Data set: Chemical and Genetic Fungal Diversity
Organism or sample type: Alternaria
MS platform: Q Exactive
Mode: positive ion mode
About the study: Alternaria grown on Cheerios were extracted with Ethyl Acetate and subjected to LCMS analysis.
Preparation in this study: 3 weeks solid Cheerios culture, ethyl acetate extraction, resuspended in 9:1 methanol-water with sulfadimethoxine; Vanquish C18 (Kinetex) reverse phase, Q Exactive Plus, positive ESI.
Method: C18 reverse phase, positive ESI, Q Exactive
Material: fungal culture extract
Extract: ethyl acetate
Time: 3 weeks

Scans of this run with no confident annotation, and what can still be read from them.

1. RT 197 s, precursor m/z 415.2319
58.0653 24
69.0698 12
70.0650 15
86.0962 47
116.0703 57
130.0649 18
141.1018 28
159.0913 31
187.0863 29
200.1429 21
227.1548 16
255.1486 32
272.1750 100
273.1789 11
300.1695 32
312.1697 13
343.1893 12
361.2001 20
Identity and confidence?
[M+H]+ of C22H30N4O4; a weak lead is Tentoxin, CC(C)CC1NC(=O)C(C)N(C)C(=O)CNC(=O)C(=Cc2ccccc2)N(C)C1=O or something close to it. A better scan would help confirm this. Estimated probability 0.58.
Annotated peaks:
- m/z 58.0653 C3H8N+
- m/z 69.0698 C5H9+
- m/z 70.0650 C4H8N+
- m/z 86.0962 C5H12N+
- m/z 116.0703 C5H10NO2+
- m/z 130.0649 C9H8N+
- m/z 141.1018 C7H13N2O+
- m/z 159.0913 C10H11N2+
- m/z 187.0863 C11H11N2O+
- m/z 200.1429 C14H18N+
- m/z 255.1486 C16H19N2O+
- m/z 272.1750 C16H22N3O+
- m/z 300.1695 C17H22N3O2+
- m/z 312.1697 C18H22N3O2+
- m/z 361.2001 C22H25N4O+ (3 H2O lost)
Possible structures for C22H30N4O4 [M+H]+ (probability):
- Tentoxin, CC(C)CC1NC(=O)C(C)N(C)C(=O)CNC(=O)C(=Cc2ccccc2)N(C)C1=O 0.58
- CC(C)CC1NC(=O)C(=Cc2ccccc2)N(C)C(=O)CNC(=O)C(C)N(C)C1=O 0.03
- something else 0.39

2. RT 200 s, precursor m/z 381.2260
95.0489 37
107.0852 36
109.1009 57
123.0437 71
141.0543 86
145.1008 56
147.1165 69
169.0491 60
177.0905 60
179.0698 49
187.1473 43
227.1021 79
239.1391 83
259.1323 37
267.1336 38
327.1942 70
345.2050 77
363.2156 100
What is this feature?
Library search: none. No confident formula. Neutral losses: H2O to 363.2156, 2 H2O to 345.2050, 3 H2O to 327.1942. By mass alone: 169.0491 C8H9O4+, 147.1165 C11H15+, 145.1008 C11H13+, 141.0543 C7H9O3+, 123.0437 C7H7O2+, 109.1009 C8H13+, 107.0852 C8H11+, 95.0489 C6H7O+.

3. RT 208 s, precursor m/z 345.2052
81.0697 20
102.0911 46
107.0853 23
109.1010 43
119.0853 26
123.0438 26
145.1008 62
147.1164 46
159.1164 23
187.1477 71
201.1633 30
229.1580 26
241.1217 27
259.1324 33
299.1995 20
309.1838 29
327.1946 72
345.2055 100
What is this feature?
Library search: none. No confident formula. Neutral losses: H2O to 327.1946, 2 H2O to 309.1838, CH2O2 to 299.1995. By mass alone: 159.1164 C12H15+, 147.1164 C11H15+, 145.1008 C11H13+, 123.0438 C7H7O2+, 119.0853 C9H11+, 109.1010 C8H13+, 107.0853 C8H11+, 102.0911 C5H12NO+, 81.0697 C6H9+.

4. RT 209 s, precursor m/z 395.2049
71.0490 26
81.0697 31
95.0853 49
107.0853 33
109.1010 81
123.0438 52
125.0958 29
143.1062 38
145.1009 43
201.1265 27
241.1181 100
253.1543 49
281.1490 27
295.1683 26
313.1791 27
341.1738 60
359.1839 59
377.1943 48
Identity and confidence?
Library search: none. No confident formula. Neutral losses: H2O to 377.1943, 2 H2O to 359.1839, 3 H2O to 341.1738. By mass alone: 145.1009 C11H13+, 143.1062 C8H15O2+, 125.0958 C8H13O+, 123.0438 C7H7O2+, 109.1010 C8H13+, 107.0853 C8H11+, 95.0853 C7H11+, 81.0697 C6H9+, 71.0490 C4H7O+.

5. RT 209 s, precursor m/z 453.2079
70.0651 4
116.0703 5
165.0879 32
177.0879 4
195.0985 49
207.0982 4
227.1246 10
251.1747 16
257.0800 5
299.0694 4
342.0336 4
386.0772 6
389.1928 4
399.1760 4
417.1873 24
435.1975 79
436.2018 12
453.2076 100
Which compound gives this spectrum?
Ion C21H34NaO9+, likely [M+Na]+ of C21H34O9; structure open. A better scan would help confirm this. Estimated probability 0.86.
Annotated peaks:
- m/z 165.0879 C8H14NaO2+
- m/z 177.0879 C9H14NaO2+
- m/z 195.0985 C9H16NaO3+
- m/z 207.0982 C10H16NaO3+
- m/z 227.1246 C10H20NaO4+
- m/z 389.1928 C20H30NaO6+ (CH2O2 + H2O lost)
- m/z 435.1975 C21H32NaO8+ (H2O lost)
- m/z 453.2076 C21H34NaO9+ precursor

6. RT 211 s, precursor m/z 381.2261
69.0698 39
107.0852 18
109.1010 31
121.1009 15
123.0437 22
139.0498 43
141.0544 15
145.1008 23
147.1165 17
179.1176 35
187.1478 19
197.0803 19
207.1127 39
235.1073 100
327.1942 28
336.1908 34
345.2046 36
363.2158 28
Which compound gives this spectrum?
Ion C21H33O6+, likely [M+H]+ of C21H32O6; structure open. Estimated probability 0.83.
Annotated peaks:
- m/z 69.0698 C5H9+
- m/z 107.0852 C8H11+
- m/z 109.1010 C8H13+
- m/z 121.1009 C9H13+
- m/z 123.0437 C7H7O2+
- m/z 141.0544 C7H9O3+
- m/z 145.1008 C11H13+
- m/z 147.1165 C11H15+
- m/z 187.1478 C14H19+
- m/z 197.0803 C10H13O4+
- m/z 327.1942 C21H27O3+ (3 H2O lost)
- m/z 345.2046 C21H29O4+ (2 H2O lost)
- m/z 363.2158 C21H31O5+ (H2O lost)

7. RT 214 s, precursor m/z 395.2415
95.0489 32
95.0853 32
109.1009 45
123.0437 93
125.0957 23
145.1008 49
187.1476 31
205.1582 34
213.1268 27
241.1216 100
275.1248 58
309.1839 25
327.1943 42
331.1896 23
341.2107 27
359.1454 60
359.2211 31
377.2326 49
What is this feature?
Ion C22H35O6+, likely [M+H]+ of C22H34O6; structure open. Likely class: Prenol lipids. Estimated probability 0.95.
Annotated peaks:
- m/z 95.0489 C6H7O+
- m/z 95.0853 C7H11+
- m/z 109.1009 C8H13+
- m/z 123.0437 C7H7O2+
- m/z 125.0957 C8H13O+
- m/z 145.1008 C11H13+
- m/z 187.1476 C14H19+
- m/z 205.1582 C14H21O+
- m/z 213.1268 C15H17O+
- m/z 309.1839 C21H25O2+ (CH10O4 lost)
- m/z 327.1943 C21H27O3+ (CH8O3 lost)
- m/z 331.1896 C20H27O4+ (C2H8O2 lost)
- m/z 341.2107 C22H29O3+ (3 H2O lost)
- m/z 359.2211 C22H31O4+ (2 H2O lost)
- m/z 377.2326 C22H33O5+ (H2O lost)

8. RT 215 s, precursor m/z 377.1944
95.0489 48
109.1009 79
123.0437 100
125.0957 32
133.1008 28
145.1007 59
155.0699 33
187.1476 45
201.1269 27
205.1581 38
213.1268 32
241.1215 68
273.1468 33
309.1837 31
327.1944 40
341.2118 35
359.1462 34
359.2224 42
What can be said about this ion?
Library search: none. Formula candidates: C21H29O6+ (81% of fragment height). Assuming C21H29O6+: assigned ions: 241.1215 C16H17O2+, 213.1268 C15H17O+, 205.1581 C14H21O+, 201.1269 C14H17O+, 187.1476 C14H19+, 155.0699 C8H11O3+, 145.1007 C11H13+, 133.1008 C10H13+, 125.0957 C8H13O+, 123.0437 C7H7O2+, 109.1009 C8H13+, 95.0489 C6H7O+.

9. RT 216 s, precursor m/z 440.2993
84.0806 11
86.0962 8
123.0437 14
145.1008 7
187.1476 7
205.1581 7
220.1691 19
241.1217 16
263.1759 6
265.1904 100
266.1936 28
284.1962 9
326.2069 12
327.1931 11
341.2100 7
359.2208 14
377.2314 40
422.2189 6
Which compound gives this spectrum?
The ion is C24H42NO6+. A better scan would help confirm this.

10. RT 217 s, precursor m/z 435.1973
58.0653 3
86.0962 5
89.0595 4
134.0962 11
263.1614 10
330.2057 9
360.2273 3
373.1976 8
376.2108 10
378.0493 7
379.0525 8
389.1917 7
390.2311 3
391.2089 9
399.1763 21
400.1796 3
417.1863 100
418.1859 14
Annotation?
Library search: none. No confident formula. Neutral losses: H2O to 417.1863, 2 H2O to 399.1763. By mass alone: 134.0962 C9H12N+.

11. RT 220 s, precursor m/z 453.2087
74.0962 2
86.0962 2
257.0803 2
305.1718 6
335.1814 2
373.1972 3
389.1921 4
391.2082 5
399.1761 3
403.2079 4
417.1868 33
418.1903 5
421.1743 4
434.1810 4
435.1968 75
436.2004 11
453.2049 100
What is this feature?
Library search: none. No confident formula. Neutral losses: 2 H2O to 417.1868.

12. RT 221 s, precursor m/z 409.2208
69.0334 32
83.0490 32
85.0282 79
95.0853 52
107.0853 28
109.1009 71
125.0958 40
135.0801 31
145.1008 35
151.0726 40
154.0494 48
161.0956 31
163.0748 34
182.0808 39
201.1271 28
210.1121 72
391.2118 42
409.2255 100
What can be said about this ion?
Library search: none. Formula candidates: C23H29N4O3+ (95% of fragment height). By mass alone: 154.0494 C7H8NO3+, 145.1008 C11H13+, 135.0801 C9H11O+, 125.0958 C8H13O+, 109.1009 C8H13+, 107.0853 C8H11+, 95.0853 C7H11+, 85.0282 C4H5O2+, 83.0490 C5H7O+, 69.0334 C4H5O+.

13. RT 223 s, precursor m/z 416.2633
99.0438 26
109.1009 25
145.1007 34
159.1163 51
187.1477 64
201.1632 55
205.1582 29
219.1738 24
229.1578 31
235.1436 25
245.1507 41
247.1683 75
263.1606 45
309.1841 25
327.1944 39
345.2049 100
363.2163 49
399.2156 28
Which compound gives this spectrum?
Ion C21H38NO7+, likely [M+NH4]+ of C21H34O7; structure open. Estimated probability 0.88.
Annotated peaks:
- m/z 99.0438 C5H7O2+
- m/z 109.1009 C8H13+
- m/z 145.1007 C11H13+
- m/z 159.1163 C12H15+
- m/z 187.1477 C14H19+
- m/z 201.1632 C15H21+
- m/z 205.1582 C14H21O+
- m/z 219.1738 C15H23O+
- m/z 327.1944 C21H27O3+ (H11NO4 lost)
- m/z 345.2049 C21H29O4+ (H9NO3 lost)
- m/z 363.2163 C21H31O5+ (2 H2O + NH3 lost)

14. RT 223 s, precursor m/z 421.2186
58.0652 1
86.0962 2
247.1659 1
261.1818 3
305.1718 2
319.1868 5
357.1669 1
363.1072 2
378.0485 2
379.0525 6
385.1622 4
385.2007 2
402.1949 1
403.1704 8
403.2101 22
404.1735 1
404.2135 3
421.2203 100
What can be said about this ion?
Ion C21H34NaO7+, likely [M+Na]+ of C21H34O7; structure open.

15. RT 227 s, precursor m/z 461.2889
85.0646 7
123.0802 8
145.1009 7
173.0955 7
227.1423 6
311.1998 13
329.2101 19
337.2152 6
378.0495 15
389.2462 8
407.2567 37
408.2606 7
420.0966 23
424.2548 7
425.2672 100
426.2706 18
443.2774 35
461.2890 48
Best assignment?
Ion C27H41O6+, likely [M+H]+ of C27H40O6; structure open. Likely class: Steroids and steroid derivatives. Estimated probability 0.78.
Annotated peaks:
- m/z 85.0646 C5H9O+
- m/z 123.0802 C8H11O+
- m/z 145.1009 C11H13+
- m/z 173.0955 C12H13O+
- m/z 227.1423 C16H19O+
- m/z 311.1998 C21H27O2+
- m/z 329.2101 C21H29O3+
- m/z 389.2462 C27H33O2+ (H8O4 lost)
- m/z 407.2567 C27H35O3+ (3 H2O lost)
- m/z 425.2672 C27H37O4+ (2 H2O lost)
- m/z 443.2774 C27H39O5+ (H2O lost)
- m/z 461.2890 C27H41O6+ precursor

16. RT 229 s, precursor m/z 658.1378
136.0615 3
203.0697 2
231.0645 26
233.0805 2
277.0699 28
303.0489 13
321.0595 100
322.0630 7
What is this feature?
Best ion formula, uncertain: C30H28NO16+. This ion alone may not settle the call. Estimated probability 0.74.
Annotated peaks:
- m/z 231.0645 C13H11O4+
- m/z 277.0699 C14H13O6+
- m/z 303.0489 C15H11O7+
- m/z 321.0595 C15H13O8+

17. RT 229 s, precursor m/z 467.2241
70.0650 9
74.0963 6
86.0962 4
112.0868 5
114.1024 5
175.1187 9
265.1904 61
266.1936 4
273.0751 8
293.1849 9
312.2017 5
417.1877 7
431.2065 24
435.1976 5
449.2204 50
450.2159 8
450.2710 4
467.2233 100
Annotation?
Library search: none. No confident formula. By mass alone: 114.1024 C5H12N3+, 112.0868 C5H10N3+, 86.0962 C5H12N+, 74.0963 C4H12N+, 70.0650 C4H8N+.

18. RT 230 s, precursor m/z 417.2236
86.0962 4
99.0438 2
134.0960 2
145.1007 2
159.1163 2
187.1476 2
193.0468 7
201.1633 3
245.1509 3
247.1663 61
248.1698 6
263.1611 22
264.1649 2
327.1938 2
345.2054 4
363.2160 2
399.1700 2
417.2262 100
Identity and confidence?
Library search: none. Formula candidates: C22H34NaO6+ (76% of fragment height). By mass alone: 86.0962 C5H12N+.

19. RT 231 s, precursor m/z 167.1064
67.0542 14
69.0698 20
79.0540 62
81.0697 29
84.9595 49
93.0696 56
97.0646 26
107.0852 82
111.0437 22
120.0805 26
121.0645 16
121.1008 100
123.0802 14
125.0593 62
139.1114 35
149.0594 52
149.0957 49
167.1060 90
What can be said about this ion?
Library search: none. Formula candidates: C10H15O2+ (77% of fragment height). Assuming C10H15O2+: fragments: 149.0957 C10H13O+, 139.1114 C9H15O+, 125.0593 C7H9O2+, 123.0802 C8H11O+, 121.1008 C9H13+, 121.0645 C8H9O+, 111.0437 C6H7O2+, 107.0852 C8H11+, 97.0646 C6H9O+, 93.0696 C7H9+, 81.0697 C6H9+, 79.0540 C6H7+, 69.0698 C5H9+, 67.0542 C5H7+. Neutral losses: H2O to 149.0957, C3H6 to 125.0593, CH2O2 to 121.1008, C2H4O2 to 107.0852.

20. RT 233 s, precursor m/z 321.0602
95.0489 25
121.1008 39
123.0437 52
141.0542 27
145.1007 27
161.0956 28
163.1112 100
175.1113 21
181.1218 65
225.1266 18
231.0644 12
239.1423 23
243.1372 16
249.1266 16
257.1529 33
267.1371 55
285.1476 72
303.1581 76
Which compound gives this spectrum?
The ion is C15H13O8+. A better scan would help confirm this. Much of the strong signal is not assigned to this ion.

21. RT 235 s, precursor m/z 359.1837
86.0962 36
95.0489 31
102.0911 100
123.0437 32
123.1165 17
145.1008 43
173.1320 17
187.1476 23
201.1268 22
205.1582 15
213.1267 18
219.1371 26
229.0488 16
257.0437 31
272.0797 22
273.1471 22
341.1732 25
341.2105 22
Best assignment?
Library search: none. No confident formula. Neutral losses: H2O to 341.1732, C6H10O4 to 213.1267. By mass alone: 173.1320 C13H17+, 145.1008 C11H13+, 123.1165 C9H15+, 123.0437 C7H7O2+, 102.0911 C5H12NO+, 95.0489 C6H7O+, 86.0962 C5H12N+.

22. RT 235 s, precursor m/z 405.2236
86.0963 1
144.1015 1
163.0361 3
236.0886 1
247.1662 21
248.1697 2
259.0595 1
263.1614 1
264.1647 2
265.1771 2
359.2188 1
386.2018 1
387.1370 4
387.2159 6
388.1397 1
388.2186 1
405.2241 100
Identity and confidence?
Ion C21H34NaO6+, likely [M+Na]+ of C21H34O6; structure open. A better scan would help confirm this. Estimated probability 0.75.
Annotated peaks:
- m/z 163.0361 C7H8NaO3+
- m/z 247.1662 C14H24NaO2+
- m/z 263.1614 C14H24NaO3+
- m/z 265.1771 C14H26NaO3+
- m/z 359.2188 C20H32NaO4+ (CH2O2 lost)
- m/z 405.2241 C21H34NaO6+ precursor

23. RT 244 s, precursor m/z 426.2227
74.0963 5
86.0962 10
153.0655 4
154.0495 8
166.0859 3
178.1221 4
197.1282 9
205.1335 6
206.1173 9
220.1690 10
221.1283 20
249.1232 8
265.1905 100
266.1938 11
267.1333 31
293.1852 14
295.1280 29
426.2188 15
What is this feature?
Best ion formula, uncertain: C20H32N3O7+. A better scan would help confirm this. Estimated probability 0.72.
Annotated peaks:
- m/z 74.0963 C4H12N+
- m/z 86.0962 C5H12N+
- m/z 154.0495 C7H8NO3+
- m/z 178.1221 C11H16NO+
- m/z 197.1282 C10H17N2O2+
- m/z 205.1335 C12H17N2O+
- m/z 206.1173 C12H16NO2+
- m/z 220.1690 C14H22NO+
- m/z 221.1283 C12H17N2O2+
- m/z 249.1232 C13H17N2O3+
- m/z 265.1905 C15H25N2O2+
- m/z 267.1333 C13H19N2O4+
- m/z 293.1852 C16H25N2O3+
- m/z 295.1280 C14H19N2O5+
- m/z 426.2188 C20H32N3O7+ precursor

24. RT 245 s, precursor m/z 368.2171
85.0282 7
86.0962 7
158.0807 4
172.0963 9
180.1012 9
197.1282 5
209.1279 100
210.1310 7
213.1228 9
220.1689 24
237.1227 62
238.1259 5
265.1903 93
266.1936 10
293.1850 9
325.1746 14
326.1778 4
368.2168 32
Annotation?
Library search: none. Formula candidates: C18H30N3O5+ (86% of fragment height). Top candidate: [M+H]+ of C18H29N3O5. Assuming C18H30N3O5+: fragment formulas: 325.1746 C16H25N2O5+, 293.1850 C16H25N2O3+, 265.1903 C15H25N2O2+, 237.1227 C12H17N2O3+, 220.1689 C14H22NO+, 213.1228 C10H17N2O3+, 209.1279 C11H17N2O2+, 197.1282 C10H17N2O2+, 180.1012 C10H14NO2+, 172.0963 C8H14NO3+, 158.0807 C7H12NO3+, 86.0962 C5H12N+, 85.0282 C4H5O2+.

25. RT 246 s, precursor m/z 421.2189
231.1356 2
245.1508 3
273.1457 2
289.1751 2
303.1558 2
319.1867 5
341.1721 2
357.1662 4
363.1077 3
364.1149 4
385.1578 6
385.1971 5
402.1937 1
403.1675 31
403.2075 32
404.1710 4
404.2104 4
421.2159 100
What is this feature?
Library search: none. No confident formula. Neutral losses: H2O to 403.2075, 2 H2O to 385.1971.
